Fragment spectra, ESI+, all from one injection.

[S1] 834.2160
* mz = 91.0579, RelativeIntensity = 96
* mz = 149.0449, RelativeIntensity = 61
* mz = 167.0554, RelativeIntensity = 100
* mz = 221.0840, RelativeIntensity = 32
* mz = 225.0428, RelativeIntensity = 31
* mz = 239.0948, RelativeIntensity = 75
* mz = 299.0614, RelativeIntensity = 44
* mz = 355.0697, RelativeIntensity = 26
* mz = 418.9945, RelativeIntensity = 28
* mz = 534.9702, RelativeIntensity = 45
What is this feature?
Likely siloxane background ion. tR 15.3 min.

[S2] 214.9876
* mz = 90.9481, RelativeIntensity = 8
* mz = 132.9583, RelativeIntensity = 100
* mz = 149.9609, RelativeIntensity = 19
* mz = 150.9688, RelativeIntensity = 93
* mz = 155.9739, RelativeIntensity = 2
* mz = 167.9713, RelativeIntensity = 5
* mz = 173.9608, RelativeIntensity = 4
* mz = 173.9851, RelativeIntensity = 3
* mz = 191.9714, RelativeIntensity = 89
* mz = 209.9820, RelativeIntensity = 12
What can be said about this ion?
Likely inorganic or metal-containing ion. tR 18.0 min.

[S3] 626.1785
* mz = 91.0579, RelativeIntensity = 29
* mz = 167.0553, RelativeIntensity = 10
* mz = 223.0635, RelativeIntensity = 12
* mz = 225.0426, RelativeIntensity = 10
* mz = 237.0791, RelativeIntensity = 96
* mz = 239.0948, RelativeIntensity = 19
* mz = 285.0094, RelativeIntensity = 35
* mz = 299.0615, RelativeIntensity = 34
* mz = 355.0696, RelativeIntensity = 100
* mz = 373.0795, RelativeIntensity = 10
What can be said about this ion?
Likely siloxane background ion. tR 15.2 min.

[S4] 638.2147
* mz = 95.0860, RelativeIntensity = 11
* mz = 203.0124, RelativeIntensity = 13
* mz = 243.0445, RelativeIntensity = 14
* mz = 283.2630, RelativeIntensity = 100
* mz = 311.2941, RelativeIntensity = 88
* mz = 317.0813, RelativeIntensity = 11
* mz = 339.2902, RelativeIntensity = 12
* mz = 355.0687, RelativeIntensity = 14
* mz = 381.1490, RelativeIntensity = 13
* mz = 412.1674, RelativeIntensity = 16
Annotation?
Small ions: 95.0860 C7H11+. tR 15.2 min.

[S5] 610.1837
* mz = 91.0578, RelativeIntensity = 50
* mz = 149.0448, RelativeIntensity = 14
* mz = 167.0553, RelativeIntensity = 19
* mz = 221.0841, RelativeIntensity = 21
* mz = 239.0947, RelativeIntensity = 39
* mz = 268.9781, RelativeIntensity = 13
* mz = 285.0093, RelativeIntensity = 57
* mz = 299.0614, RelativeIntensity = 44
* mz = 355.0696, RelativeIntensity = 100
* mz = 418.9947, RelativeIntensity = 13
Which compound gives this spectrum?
Likely siloxane background ion. tR 15.1 min.

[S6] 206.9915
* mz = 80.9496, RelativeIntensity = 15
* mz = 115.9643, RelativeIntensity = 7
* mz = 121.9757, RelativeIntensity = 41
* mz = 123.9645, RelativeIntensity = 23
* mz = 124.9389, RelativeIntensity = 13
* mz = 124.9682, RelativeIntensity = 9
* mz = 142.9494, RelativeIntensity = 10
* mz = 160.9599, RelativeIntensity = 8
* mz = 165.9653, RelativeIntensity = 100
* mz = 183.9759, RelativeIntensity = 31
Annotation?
Likely inorganic or metal-containing ion. tR 15.4 min.

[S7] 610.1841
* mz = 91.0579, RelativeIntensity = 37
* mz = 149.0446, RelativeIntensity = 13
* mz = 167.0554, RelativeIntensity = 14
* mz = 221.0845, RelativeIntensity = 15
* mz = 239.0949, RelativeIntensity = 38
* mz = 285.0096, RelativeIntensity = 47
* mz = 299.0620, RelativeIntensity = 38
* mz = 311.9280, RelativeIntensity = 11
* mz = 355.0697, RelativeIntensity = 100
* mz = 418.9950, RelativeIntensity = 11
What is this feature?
Likely siloxane background ion. tR 16.5 min.

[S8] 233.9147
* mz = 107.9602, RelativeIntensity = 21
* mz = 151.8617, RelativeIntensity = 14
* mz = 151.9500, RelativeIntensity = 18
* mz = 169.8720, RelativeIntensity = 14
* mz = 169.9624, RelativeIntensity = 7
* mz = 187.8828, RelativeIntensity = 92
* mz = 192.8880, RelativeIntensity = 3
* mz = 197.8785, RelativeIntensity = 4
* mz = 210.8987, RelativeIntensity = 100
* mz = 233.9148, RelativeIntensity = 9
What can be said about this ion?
Likely inorganic or metal-containing ion. tR 14.8 min.

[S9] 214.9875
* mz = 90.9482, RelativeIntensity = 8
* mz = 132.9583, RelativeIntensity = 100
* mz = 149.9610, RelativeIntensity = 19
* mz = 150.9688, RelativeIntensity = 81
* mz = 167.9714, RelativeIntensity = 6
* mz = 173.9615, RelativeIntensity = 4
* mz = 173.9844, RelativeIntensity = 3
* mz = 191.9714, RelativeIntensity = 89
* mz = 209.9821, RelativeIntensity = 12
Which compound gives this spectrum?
Likely inorganic or metal-containing ion. tR 17.5 min.

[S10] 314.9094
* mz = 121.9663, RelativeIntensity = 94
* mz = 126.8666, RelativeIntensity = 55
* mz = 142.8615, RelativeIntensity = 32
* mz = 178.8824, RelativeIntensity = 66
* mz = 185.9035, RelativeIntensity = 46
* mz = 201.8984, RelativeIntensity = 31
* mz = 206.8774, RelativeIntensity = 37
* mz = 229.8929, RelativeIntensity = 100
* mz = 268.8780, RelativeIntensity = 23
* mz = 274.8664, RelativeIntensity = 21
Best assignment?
Likely inorganic or metal-containing ion. tR 15.4 min.

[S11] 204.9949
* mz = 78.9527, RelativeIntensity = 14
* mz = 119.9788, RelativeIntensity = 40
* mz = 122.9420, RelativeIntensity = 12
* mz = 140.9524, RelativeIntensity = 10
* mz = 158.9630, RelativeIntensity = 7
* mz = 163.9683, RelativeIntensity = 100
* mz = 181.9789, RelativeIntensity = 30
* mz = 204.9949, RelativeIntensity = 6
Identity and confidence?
Likely inorganic or metal-containing ion. tR 14.8 min.

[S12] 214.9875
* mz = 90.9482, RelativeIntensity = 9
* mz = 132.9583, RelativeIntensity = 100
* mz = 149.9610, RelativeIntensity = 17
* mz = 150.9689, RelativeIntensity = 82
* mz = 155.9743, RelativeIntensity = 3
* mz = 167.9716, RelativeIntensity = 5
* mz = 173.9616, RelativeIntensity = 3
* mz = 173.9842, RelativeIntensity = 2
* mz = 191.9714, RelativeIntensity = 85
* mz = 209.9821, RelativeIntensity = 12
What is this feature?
Likely inorganic or metal-containing ion. tR 16.3 min.

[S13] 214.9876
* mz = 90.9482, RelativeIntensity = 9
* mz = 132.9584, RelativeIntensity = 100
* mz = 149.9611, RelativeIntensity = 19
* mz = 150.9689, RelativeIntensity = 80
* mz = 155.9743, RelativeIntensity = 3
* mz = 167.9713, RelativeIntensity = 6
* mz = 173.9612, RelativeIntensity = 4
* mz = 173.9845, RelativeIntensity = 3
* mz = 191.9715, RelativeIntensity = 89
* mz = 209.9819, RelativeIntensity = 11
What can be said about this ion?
Likely inorganic or metal-containing ion. tR 15.8 min.

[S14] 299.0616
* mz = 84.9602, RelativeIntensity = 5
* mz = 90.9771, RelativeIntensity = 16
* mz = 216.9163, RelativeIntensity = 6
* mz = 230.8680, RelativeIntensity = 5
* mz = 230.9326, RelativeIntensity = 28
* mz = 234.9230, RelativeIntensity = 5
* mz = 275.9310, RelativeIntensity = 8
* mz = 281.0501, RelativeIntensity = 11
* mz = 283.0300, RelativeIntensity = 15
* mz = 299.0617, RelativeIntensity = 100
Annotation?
Likely inorganic or metal-containing ion. tR 15.3 min.

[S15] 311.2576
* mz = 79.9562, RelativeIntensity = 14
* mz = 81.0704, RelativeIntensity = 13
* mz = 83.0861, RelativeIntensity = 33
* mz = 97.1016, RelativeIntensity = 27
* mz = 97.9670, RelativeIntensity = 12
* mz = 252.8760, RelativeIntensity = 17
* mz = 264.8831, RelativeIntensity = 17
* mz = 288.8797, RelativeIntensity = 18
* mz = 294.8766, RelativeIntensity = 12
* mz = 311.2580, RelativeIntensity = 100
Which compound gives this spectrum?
Ion formula probably C19H35O3+. tR 15.1 min.

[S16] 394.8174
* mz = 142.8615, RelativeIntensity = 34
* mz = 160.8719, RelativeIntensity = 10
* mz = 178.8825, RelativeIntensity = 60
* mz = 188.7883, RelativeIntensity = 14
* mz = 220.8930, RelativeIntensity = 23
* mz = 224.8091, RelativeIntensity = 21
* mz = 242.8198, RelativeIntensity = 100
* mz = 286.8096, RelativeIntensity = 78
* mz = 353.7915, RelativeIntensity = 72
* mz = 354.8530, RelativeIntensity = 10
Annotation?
Likely inorganic or metal-containing ion. tR 15.3 min.

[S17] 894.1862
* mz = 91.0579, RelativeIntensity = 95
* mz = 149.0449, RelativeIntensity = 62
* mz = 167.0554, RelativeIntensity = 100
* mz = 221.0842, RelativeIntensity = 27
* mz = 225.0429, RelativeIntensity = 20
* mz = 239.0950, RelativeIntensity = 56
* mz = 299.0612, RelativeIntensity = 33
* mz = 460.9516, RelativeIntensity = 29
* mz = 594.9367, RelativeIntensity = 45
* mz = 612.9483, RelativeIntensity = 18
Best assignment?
Likely siloxane background ion. tR 15.2 min.

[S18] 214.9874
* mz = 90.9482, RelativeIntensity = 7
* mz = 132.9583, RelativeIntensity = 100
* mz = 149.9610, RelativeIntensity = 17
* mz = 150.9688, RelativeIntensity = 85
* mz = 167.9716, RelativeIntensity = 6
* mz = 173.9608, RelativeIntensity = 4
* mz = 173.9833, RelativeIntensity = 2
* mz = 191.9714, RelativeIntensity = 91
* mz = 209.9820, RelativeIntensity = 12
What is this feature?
Likely inorganic or metal-containing ion. tR 17.0 min.

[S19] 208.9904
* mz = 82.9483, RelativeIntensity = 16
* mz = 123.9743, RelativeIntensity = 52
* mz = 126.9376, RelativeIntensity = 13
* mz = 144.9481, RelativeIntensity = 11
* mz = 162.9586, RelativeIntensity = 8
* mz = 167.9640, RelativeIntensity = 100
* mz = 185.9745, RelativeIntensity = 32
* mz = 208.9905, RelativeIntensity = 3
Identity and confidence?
Likely inorganic or metal-containing ion. tR 15.1 min.

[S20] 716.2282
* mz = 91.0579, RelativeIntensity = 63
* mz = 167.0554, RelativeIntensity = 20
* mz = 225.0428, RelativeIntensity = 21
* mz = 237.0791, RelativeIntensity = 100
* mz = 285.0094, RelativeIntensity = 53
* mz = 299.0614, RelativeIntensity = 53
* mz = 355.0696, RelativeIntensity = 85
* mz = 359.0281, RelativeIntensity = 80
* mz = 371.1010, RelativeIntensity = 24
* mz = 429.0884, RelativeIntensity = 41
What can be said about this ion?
Likely siloxane background ion. tR 15.2 min.

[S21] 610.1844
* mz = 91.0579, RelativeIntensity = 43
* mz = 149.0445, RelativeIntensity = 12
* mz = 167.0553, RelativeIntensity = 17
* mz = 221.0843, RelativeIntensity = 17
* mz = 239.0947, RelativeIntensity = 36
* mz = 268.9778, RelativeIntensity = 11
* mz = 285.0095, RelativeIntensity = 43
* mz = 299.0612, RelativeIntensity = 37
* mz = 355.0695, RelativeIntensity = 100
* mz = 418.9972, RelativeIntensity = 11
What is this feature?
Likely siloxane background ion. tR 15.9 min.

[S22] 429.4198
* mz = 81.0704, RelativeIntensity = 27, id = C6H9+
* mz = 95.0859, RelativeIntensity = 17, id = C7H11+
* mz = 109.1014, RelativeIntensity = 16, id = C8H13+
* mz = 135.1168, RelativeIntensity = 11, id = C10H15+
* mz = 138.1276, RelativeIntensity = 14, id = C9H16N+
* mz = 140.1433, RelativeIntensity = 14, id = C9H18N+
* mz = 149.1324, RelativeIntensity = 15, id = C11H17+
* mz = 208.2058, RelativeIntensity = 33, id = C14H26N+
* mz = 276.2683, RelativeIntensity = 100, id = C19H34N+ (loss of C10H19N)
* mz = 429.4200, RelativeIntensity = 68, id = precursor
What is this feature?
Tentatively CC(C)=CCNCCCCN(CC=C(C)C)CC1C(C)=CCC2C(C)(C)CCCC12C or a related isomer (C29H52N2, [M+H]+). tR 15.3 min.
Chance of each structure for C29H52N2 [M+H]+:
  0.19 CC(C)=CCNCCCCN(CC=C(C)C)CC1C(C)=CCC2C(C)(C)CCCC12C
  0.10 CC(C)=CCCC(C)=CCCC(C)=CCNCCCCNCC=C(C)CCC=C(C)C (in silico)
  0.71 none of these

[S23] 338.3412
* mz = 81.0705, RelativeIntensity = 39, id = C6H9+
* mz = 83.0861, RelativeIntensity = 55, id = C6H11+
* mz = 95.0860, RelativeIntensity = 42, id = C7H11+
* mz = 97.1016, RelativeIntensity = 59, id = C7H13+
* mz = 109.1015, RelativeIntensity = 29, id = C8H13+
* mz = 111.1171, RelativeIntensity = 28, id = C8H15+
* mz = 135.1169, RelativeIntensity = 33, id = C10H15+
* mz = 303.3047, RelativeIntensity = 34, id = C22H39+ (loss of H2O + NH3)
* mz = 321.3151, RelativeIntensity = 40, id = C22H41O+ (loss of NH3)
* mz = 338.3415, RelativeIntensity = 100, id = precursor
Best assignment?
Ion C22H44NO+, likely [M+H]+ of C22H43NO; structure open. tR 15.1 min.

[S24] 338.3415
* mz = 81.0704, RelativeIntensity = 26, id = C6H9+
* mz = 83.0861, RelativeIntensity = 46, id = C6H11+
* mz = 95.0859, RelativeIntensity = 37, id = C7H11+
* mz = 97.1016, RelativeIntensity = 48, id = C7H13+
* mz = 111.1172, RelativeIntensity = 18, id = C8H15+
* mz = 121.1015, RelativeIntensity = 20
* mz = 135.1171, RelativeIntensity = 24, id = C10H15+
* mz = 303.3039, RelativeIntensity = 27
* mz = 321.3146, RelativeIntensity = 42
* mz = 338.3413, RelativeIntensity = 100, id = precursor
What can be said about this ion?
Ion C22H44NO+, likely [M+H]+ of C22H43NO; structure open. tR 14.5 min.

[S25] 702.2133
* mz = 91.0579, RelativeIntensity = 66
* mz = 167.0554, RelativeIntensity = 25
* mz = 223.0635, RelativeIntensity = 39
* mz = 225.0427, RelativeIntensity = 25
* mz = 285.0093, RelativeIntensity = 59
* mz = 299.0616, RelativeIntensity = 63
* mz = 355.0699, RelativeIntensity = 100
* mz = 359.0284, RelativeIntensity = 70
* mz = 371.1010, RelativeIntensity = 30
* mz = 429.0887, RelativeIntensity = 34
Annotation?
Likely siloxane background ion. tR 14.1 min.

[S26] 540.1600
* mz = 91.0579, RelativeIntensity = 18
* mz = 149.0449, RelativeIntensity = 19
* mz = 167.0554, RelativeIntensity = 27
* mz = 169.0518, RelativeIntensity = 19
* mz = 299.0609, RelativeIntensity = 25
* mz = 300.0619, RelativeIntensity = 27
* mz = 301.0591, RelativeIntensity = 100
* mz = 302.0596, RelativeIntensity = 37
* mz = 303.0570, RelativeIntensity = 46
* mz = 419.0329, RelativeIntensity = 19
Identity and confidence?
Small ions: 149.0449 C5H9O5+. tR 15.2 min.

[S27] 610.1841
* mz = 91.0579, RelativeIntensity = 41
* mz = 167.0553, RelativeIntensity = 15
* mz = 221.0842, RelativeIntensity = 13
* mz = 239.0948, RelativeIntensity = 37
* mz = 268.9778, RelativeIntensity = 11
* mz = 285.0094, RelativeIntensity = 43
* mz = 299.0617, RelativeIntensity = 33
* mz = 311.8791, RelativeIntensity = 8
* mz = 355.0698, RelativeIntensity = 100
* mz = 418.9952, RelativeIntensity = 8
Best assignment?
Likely siloxane background ion. tR 14.6 min.

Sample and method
Source given for the study: environmental samples
Instrument: Q Exactive
Study design: Surface seawater dissolved organic matter extracts from the California Current Ecosystem were analysed by native electrospray mass spectrometry. Extracts were measured with and without addition of a metal mix to study metal-binding functional metabolomics.
Preparation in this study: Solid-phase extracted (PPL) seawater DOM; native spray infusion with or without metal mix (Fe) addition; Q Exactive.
Method: native electrospray, Q Exactive
Treatment: metal mix added
Material: surface seawater DOM (PPL extract)
Setting: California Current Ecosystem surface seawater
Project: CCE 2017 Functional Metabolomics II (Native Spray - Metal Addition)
